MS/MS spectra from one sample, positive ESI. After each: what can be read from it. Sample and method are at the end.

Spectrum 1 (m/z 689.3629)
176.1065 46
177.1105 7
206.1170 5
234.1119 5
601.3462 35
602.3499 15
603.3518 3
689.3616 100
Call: Candidate ion formulas, none certain: C36H53N2O11+ (90% of fragment height). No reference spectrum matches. Eluted at 332 s.

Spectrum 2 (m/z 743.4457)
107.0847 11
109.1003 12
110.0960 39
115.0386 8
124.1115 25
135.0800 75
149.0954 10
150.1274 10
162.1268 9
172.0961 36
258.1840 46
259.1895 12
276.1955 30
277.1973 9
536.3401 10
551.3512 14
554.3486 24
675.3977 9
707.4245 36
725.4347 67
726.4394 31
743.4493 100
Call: Losses from the precursor: H2O to 725.4347, 2 H2O to 707.4245. By mass alone: 172.0961 C8H14NO3+, 162.1268 C11H16N+, 150.1274 C10H16N+, 149.0954 C10H13O+, 135.0800 C9H11O+, 124.1115 C8H14N+, 115.0386 C5H7O3+, 110.0960 C7H12N+, 109.1003 C8H13+, 107.0847 C8H11+. Formula: undetermined. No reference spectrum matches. Eluted at 335 s.

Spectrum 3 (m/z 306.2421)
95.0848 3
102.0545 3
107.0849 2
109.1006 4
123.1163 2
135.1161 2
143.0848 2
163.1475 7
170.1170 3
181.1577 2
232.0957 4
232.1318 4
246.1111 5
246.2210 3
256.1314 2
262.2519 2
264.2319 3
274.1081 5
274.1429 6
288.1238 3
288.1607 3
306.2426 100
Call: The ion is C19H32NO2+. Eluted at 342 s.

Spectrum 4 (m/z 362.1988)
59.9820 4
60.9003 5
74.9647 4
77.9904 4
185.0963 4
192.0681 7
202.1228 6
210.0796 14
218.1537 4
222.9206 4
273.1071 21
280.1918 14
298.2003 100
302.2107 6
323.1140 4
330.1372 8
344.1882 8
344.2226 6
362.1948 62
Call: Candidate ion formulas, none certain: C17H32NO5S+ (33% of fragment height). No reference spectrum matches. Eluted at 330 s.

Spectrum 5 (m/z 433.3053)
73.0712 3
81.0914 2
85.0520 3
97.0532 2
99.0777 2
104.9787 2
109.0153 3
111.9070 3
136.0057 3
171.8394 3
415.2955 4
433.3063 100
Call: The ion is C25H41N2O4+. A better scan would help confirm this. Eluted at 300 s.

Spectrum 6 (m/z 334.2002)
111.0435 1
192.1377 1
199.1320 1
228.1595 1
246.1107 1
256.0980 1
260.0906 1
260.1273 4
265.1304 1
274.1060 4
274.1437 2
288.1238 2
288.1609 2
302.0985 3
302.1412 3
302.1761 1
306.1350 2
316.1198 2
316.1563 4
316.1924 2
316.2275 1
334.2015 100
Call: Tentative composition C19H28NO4+. A better scan would help confirm this. Eluted at 310 s.

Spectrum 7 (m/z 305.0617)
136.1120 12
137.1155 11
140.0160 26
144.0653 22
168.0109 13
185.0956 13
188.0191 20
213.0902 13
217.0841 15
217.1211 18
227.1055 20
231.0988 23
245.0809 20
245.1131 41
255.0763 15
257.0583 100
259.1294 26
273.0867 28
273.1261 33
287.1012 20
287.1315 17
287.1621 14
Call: Losses from the precursor: CH4S to 257.0583. By mass alone: 144.0653 C6H10NO3+. Formula: undetermined. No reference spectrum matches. Eluted at 322 s.

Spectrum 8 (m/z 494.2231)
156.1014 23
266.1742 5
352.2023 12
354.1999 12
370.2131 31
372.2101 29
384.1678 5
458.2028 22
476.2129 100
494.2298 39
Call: Losses from the precursor: H2O to 476.2129. By mass alone: 156.1014 C8H14NO2+. Formula: undetermined. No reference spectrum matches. Eluted at 343 s.

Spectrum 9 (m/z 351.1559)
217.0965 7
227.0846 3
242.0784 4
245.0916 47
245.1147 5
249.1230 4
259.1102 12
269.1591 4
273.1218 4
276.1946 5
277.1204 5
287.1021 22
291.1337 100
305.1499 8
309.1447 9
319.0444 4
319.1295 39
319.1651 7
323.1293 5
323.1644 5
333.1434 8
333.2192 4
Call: Losses from the precursor: CH4O to 319.1295, C2H4O2 to 291.1337. Formula: undetermined. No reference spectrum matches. Eluted at 329 s.

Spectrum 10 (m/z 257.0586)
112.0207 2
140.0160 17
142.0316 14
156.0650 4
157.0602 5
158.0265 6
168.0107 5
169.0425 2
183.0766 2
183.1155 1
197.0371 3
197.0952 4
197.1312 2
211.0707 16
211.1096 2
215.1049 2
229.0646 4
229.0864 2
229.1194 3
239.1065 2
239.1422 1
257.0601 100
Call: Losses from the precursor: C2H4O2 to 197.0371. Candidate ion formulas, none certain: C10H13N2O4S+ (63% of fragment height). If right, neutral C10H12N2O4S, [M+H]+. Assuming C10H13N2O4S+: main product ions: 211.0707 C9H11N2O4+, 197.0371 C8H9N2O2S+, 183.0766 C8H11N2O3+, 169.0425 C7H9N2OS+, 168.0107 C7H6NO2S+, 158.0265 C6H8NO2S+, 157.0602 C6H9N2O3+, 156.0650 C7H10NO3+, 142.0316 C6H8NOS+, 140.0160 C6H6NOS+, 112.0207 C5H6NS+. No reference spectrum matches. Eluted at 322 s.

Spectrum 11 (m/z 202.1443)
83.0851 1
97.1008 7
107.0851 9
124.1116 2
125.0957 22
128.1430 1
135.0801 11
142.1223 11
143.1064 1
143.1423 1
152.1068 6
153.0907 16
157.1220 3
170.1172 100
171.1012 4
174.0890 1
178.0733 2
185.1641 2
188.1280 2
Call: Losses from the precursor: CH4O to 170.1172, C2H4O2 to 142.1223. By mass alone: 170.1172 C9H16NO2+, 142.1223 C8H16NO+, 125.0957 C8H13O+, 97.1008 C7H13+. Formula: undetermined. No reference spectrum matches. Eluted at 299 s.

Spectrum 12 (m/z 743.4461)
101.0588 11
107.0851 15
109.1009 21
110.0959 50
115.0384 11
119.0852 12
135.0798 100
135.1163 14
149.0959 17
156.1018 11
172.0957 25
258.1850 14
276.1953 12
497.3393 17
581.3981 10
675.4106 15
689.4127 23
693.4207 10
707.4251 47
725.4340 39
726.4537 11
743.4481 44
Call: Losses from the precursor: H2O to 725.4340, 2 H2O to 707.4251, 3 H2O to 689.4127. Candidate ion formulas, none certain: C41H63N2O10+ (84% of fragment height). If right, neutral C41H62N2O10, [M+H]+. Assuming C41H63N2O10+: main product ions: 725.4340 C41H61N2O9+, 707.4251 C41H59N2O8+, 689.4127 C41H57N2O7+, 276.1953 C17H26NO2+, 258.1850 C17H24NO+, 172.0957 C8H14NO3+, 156.1018 C8H14NO2+, 149.0959 C10H13O+, 135.1163 C10H15+, 135.0798 C9H11O+, 119.0852 C9H11+, 115.0384 C5H7O3+, 110.0959 C7H12N+, 109.1009 C8H13+, 107.0851 C8H11+, 101.0588 C5H9O2+. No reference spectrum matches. Eluted at 314 s.

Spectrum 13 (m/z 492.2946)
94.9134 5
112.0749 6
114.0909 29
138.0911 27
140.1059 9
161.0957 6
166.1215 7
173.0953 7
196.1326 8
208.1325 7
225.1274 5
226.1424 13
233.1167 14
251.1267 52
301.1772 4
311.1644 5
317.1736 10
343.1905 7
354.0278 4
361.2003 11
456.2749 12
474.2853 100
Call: The ion is C27H42NO7+. (p = 0.99). Eluted at 296 s.
Assigned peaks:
112.0749 C6H10NO+
114.0909 C6H12NO+
138.0911 C8H12NO+
140.1059 C8H14NO+
161.0957 C11H13O+
166.1215 C10H16NO+
173.0953 C12H13O+
196.1326 C11H18NO2+
208.1325 C12H18NO2+
225.1274 C16H17O+
226.1424 C12H20NO3+
233.1167 C14H17O3+
251.1267 C14H19O4+
317.1736 C19H25O4+
361.2003 C21H29O5+

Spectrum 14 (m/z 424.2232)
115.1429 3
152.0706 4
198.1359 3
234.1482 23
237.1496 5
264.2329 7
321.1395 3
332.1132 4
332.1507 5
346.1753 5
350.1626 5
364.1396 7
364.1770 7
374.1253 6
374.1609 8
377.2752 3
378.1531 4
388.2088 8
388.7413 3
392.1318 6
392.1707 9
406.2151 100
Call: Tentative composition C23H35ClNO4+. A better scan would help confirm this. Eluted at 323 s.

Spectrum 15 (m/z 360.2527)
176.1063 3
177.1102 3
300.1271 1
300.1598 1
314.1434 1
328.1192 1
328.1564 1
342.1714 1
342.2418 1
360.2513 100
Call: Likely formula C22H33NO3 ([M+H]+, ion C22H34NO3+). Eluted at 337 s.

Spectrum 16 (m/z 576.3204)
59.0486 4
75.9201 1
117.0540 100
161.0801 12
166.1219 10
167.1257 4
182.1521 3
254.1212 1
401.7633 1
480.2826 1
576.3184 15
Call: [M+NH4]+ of C24H46O14; best candidate, uncertain: COC(=O)COCCOCCOCCOCCOCCOCCOCCOCCOCCOCC(=O)OC. (p = 0.56). Eluted at 308 s.
Assigned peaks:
117.0540 C5H9O3+
161.0801 C7H13O4+
166.1219 C10H16NO+
576.3184 C24H50NO14+ (precursor)
Possible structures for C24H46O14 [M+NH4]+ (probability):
56% COC(=O)COCCOCCOCCOCCOCCOCCOCCOCCOCCOCC(=O)OC
8% O=C(O)CCOCCOCCOCCOCCOCCOCCOCCOCCOCCOCCC(=O)O
36% none of these

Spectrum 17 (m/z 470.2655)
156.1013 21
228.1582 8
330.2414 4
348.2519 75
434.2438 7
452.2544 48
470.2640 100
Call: Losses from the precursor: H2O to 452.2544. Candidate ion formulas, none certain: C24H41NO6P+ (100% of fragment height). If right, neutral C24H40NO6P, [M+H]+. Assuming C24H41NO6P+: fragment formulas: 452.2544 C24H39NO5P+, 434.2438 C24H37NO4P+, 348.2519 C21H34NO3+, 330.2414 C21H32NO2+, 228.1582 C12H22NO3+, 156.1013 C8H14NO2+. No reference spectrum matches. Eluted at 316 s.

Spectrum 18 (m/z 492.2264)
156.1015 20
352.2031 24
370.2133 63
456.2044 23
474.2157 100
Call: Losses from the precursor: H2O to 474.2157, 2 H2O to 456.2044. Candidate ion formulas, none certain: C22H40NO7P2+ (100% of fragment height). If right, neutral C22H39NO7P2, [M+H]+. Assuming C22H40NO7P2+: assigned ions: 474.2157 C22H38NO6P2+, 456.2044 C22H36NO5P2+, 370.2133 C19H33NO4P+, 352.2031 C19H31NO3P+, 156.1015 C8H14NO2+. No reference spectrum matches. Eluted at 343 s.

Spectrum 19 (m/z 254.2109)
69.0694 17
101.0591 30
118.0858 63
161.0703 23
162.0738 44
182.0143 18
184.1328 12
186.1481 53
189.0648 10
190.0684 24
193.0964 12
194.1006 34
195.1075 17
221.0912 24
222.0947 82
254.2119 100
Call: Tentative composition C15H28NO2+. Eluted at 303 s.

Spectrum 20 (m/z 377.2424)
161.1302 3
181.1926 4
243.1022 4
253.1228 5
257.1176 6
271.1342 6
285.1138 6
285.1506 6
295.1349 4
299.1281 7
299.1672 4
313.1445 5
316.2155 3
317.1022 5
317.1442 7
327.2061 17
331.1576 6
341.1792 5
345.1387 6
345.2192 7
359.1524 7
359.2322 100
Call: Losses from the precursor: H2O to 359.2322. Candidate ion formulas, none certain: C21H33N2O4+ (25% of fragment height). If right, neutral C21H32N2O4, [M+H]+. Assuming C21H33N2O4+: main product ions: 359.2322 C21H31N2O3+, 327.2061 C20H27N2O2+. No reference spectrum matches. Eluted at 340 s.

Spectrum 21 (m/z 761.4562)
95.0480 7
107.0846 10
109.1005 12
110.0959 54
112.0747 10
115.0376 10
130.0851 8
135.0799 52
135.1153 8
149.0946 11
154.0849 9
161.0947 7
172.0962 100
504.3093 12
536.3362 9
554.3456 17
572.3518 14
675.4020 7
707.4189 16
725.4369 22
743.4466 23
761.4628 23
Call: By mass alone: 172.0962 C8H14NO3+, 135.0799 C9H11O+, 110.0959 C7H12N+, 109.1005 C8H13+, 107.0846 C8H11+. Formula: undetermined. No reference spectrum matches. Eluted at 312 s.

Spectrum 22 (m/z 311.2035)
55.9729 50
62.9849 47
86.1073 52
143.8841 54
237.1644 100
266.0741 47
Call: Tentative composition C18H31O2S+. A better scan would help confirm this. Eluted at 330 s.

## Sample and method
Instrument: Q Exactive
Run type: standard
Project: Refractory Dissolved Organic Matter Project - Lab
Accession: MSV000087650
